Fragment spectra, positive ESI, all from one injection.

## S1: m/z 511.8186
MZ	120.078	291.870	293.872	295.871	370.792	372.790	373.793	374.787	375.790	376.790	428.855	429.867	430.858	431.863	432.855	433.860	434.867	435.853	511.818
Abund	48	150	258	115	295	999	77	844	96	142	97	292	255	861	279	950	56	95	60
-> Reads as inorganic or metal-containing ion. Retention 4.3 min.

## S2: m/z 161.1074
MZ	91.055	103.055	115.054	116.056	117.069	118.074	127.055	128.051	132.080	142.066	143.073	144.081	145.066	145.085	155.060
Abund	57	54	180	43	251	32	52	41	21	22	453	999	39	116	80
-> Assigned ions: 144.081 C10H10N+, 117.069 C9H9+, 115.054 C9H7+. Likely Tryptamine, NCCc1c[nH]c2ccccc12 (C10H12N2, [M+H]+). Retention 3.1 min.
Possible structures for C10H12N2 [M+H]+ (probability): Tryptamine, NCCc1c[nH]c2ccccc12, p=83%; something else, p=17%

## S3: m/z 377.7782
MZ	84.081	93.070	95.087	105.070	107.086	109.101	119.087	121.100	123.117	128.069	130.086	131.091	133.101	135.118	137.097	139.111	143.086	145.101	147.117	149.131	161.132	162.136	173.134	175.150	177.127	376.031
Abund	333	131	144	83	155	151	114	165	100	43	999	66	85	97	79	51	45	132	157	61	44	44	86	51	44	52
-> Fragments with one fitting formula: 147.117 C11H15+, 130.086 C6H12NO2+, 109.101 C8H13+, 107.086 C8H11+, 84.081 C5H10N+. Retention 5.6 min.

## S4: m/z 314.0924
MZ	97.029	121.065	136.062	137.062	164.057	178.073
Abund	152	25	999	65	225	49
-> Likely 5'-Deoxy-5'-(methylsulfinyl)adenosine, C[S+]([O-])CC1OC(n2cnc3c(N)ncnc32)C(O)C1O (C11H15N5O4S, [M+H]+). Class: 5'-deoxyribonucleosides. Retention 0.9 min.
Possible structures for C11H15N5O4S [M+H]+ (probability): 5'-Deoxy-5'-(methylsulfinyl)adenosine, C[S+]([O-])CC1OC(n2cnc3c(N)ncnc32)C(O)C1O, p=71%; something else, p=29%

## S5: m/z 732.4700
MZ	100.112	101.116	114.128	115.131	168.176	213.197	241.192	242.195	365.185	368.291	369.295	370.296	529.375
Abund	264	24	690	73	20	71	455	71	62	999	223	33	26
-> Fragments with one fitting formula: 114.128 C7H16N+, 100.112 C6H14N+. Retention 5.7 min.

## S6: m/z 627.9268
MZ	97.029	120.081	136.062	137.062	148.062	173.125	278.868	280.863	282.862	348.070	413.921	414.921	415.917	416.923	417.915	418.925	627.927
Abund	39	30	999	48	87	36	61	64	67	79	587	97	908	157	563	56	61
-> Reads as inorganic or metal-containing ion. Retention 4.1 min.

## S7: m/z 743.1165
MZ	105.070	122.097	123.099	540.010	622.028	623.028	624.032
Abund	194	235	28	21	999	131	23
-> Fragments with one fitting formula: 122.097 C8H12N+, 105.070 C8H9+. Retention 1.8 min.

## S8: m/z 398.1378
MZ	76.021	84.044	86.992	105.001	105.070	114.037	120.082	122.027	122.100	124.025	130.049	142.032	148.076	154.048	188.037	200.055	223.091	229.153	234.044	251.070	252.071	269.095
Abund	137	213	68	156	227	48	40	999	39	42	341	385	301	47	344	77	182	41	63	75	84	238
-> Peaks explained: 188.037 C7H10NO3S+, 142.032 C6H8NOS+, 130.049 C5H8NO3+, 122.027 C3H8NO2S+. C17H24N3O6S+; most likely C17H23N3O6S as [M+H]+. No structure assigned. Class: Carboxylic acids and derivatives. Retention 4.0 min.
Possible structures for C17H23N3O6S [M+H]+ (probability): NC(CCC(=O)NC(CSC(=O)NCCc1ccccc1)C(=O)O)C(=O)O (in silico), p=16%; something else, p=84%

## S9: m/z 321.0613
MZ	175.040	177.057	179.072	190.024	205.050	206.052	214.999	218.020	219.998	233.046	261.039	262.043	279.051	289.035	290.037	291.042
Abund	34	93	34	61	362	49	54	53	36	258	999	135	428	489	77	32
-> Main product ions: 289.035 C14H9O7+, 261.039 C13H9O6+. C15H13O8+; most likely C15H12O8 as [M+H]+. No structure assigned. Retention 4.3 min.

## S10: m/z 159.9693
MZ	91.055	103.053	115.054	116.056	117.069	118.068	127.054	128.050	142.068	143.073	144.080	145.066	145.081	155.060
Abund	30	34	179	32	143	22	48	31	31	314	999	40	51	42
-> Unassigned. Retention 3.0 min.

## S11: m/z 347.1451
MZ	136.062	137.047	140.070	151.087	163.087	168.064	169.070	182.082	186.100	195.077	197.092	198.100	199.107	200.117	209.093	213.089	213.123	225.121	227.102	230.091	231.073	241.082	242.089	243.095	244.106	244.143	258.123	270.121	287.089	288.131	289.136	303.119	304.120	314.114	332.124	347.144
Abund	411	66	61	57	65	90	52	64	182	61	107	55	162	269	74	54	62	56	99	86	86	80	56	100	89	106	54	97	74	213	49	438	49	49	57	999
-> Fragments: 303.119 C12H19N2O7+, 197.092 C9H13N2O3+. Likely Porphyra-334, COC1=C(NC(C(=O)O)C(C)O)CC(O)(CO)CC1=NCC(=O)O (C14H22N2O8, [M+H]+). Retention 0.6 min.
Possible structures for C14H22N2O8 [M+H]+ (probability): Porphyra-334, COC1=C(NC(C(=O)O)C(C)O)CC(O)(CO)CC1=NCC(=O)O, p=72%; something else, p=28%

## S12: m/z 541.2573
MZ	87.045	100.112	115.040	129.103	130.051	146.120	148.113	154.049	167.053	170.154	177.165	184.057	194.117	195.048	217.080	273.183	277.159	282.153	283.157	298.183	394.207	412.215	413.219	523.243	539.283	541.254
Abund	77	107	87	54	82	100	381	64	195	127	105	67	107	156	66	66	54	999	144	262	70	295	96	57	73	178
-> Neutral losses: C5H7NO3 to 412.215. Fragments with one fitting formula: 148.113 C10H14N+, 129.103 C6H13N2O+, 115.040 C5H7O3+, 100.112 C6H14N+. Retention 5.1 min.

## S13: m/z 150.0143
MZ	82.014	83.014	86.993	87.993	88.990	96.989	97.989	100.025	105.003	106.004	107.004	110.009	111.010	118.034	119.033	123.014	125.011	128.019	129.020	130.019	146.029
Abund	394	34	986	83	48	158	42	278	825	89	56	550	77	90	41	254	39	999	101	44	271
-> Probably not a sample metabolite as such: magnesium adduct ion, MgC4H7O3Na+. Retention 0.5 min.

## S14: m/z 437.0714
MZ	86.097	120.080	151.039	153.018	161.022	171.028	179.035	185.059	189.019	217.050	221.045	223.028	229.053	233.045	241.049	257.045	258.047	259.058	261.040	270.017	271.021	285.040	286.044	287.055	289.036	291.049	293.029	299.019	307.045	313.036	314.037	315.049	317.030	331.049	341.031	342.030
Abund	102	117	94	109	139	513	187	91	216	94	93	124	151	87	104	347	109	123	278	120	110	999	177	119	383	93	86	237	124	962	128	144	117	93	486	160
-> Neutral losses: C6H8O6 to 261.040. Fragments with one fitting formula: 86.097 C5H12N+. Retention 3.4 min.

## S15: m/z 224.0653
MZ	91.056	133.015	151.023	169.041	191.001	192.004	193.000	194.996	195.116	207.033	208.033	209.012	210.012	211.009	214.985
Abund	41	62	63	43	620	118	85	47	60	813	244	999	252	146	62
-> Reads as metal adduct ion. Retention 5.4 min.

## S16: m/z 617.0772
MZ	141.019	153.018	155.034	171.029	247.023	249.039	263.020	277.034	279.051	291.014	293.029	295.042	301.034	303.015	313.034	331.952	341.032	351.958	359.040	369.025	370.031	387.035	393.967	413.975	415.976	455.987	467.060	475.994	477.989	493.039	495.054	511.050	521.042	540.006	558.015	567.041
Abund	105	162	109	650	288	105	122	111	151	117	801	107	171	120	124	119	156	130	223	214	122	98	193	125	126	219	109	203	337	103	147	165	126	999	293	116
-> Fragment formulas: 359.040 C17H11O9+, 293.029 C13H9O8+, 171.029 C7H7O5+. Tentative composition C27H21O17+. Retention 3.4 min.
Possible structures for C27H22O18 [M+H-H2O]+ (probability): Corilagin, O=C(OC1OC2COC(=O)c3cc(O)c(O)c(O)c3-c3c(cc(O)c(O)c3O)C(=O)OC(C2O)C1O)c1cc(O)c(O)c(O)c1, p=11%; something else, p=89%

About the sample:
Sample origin: Kyphosus
Acquired on: maXis
Method: polar C18, ESI positive, DDA, maXis HD
Extract: 50% MeOH/H2O
Gut section: stomach
Material: gut digesta
Dataset: Fishgut Samples from Kona June 2019
Tags: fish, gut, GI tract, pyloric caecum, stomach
